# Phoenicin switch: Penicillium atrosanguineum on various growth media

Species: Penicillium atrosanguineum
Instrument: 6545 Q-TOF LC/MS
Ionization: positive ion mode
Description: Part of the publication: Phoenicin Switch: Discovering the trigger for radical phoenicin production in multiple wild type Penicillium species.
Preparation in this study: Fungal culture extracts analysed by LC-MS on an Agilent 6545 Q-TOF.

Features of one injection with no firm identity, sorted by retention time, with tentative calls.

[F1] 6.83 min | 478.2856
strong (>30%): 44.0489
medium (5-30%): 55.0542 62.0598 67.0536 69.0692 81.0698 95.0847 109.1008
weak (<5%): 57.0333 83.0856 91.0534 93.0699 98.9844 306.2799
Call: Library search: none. No formula scored well. Low-mass fragments fit 109.1008 C8H13+, 95.0847 C7H11+, 81.0698 C6H9+, 69.0692 C5H9+, 67.0536 C5H7+, 62.0598 C2H8NO+, 55.0542 C4H7+, 44.0489 C2H6N+.

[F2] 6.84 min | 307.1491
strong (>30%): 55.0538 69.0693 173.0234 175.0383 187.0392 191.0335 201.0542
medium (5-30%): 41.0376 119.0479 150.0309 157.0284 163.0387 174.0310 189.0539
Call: Ion formula probably C15H24NaO5+. This spectrum alone may not be enough to confirm it.

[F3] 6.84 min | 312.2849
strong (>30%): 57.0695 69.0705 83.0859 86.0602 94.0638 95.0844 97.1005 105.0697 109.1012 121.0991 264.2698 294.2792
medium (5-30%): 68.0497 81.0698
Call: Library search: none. No formula scored well. Low-mass fragments fit 109.1012 C8H13+, 105.0697 C8H9+, 97.1005 C7H13+, 86.0602 C4H8NO+, 83.0859 C6H11+, 81.0698 C6H9+, 69.0705 C5H9+, 68.0497 C4H6N+, 57.0695 C4H9+.

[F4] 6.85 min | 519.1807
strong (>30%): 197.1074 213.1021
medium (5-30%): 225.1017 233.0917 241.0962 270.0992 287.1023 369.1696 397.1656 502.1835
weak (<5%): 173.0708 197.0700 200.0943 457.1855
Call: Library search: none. Ranked ion formulas (unconfirmed): C25H31N2O8S+, score 0.10.

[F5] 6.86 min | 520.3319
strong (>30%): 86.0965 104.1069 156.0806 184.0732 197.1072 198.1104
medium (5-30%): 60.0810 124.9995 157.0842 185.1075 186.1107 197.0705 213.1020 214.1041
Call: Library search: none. No formula scored well. Low-mass fragments fit 156.0806 C11H10N+, 104.1069 C5H14NO+, 86.0965 C5H12N+, 60.0810 C3H10N+. Possible markers: 104.1069 (choline).

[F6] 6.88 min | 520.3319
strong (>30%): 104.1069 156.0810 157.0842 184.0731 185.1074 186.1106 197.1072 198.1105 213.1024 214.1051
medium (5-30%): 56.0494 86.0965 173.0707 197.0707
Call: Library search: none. No formula scored well. Low-mass fragments fit 156.0810 C11H10N+, 104.1069 C5H14NO+, 86.0965 C5H12N+, 56.0494 C3H6N+. Possible markers: 104.1069 (choline).

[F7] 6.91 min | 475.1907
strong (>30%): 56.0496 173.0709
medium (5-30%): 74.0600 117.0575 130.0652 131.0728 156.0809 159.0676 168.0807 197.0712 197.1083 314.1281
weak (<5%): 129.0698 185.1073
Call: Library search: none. No formula scored well. Low-mass fragments fit 156.0809 C11H10N+, 130.0652 C9H8N+, 74.0600 C3H8NO+, 56.0496 C3H6N+. Possible markers: 130.0652 (indole methylene).

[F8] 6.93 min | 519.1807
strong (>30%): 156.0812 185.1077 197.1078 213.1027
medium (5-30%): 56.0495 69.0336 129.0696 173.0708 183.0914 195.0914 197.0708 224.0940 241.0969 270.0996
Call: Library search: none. No formula scored well. Low-mass fragments fit 156.0812 C11H10N+, 129.0696 C10H9+, 56.0495 C3H6N+.
